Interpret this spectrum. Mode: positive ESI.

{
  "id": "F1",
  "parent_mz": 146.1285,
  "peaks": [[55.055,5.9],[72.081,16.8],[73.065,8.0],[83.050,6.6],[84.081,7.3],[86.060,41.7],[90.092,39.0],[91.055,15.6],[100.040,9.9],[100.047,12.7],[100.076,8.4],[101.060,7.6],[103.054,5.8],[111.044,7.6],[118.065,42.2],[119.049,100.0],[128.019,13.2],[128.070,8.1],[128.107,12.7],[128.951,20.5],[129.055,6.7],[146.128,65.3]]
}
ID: Best ion formula, uncertain: C6H16N3O+. This spectrum alone may not be enough to confirm it. RT = 3.0 min

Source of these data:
Organism or sample type: Mus musculus
Study design: Study of the effect of hyperoside (hyperin) on lipid metabolism in high-fat diet fed mice, using a multi-omics strategy including metabolomics, transcriptomics and gut flora analysis.
Sample: treatment: high-fat diet
Title: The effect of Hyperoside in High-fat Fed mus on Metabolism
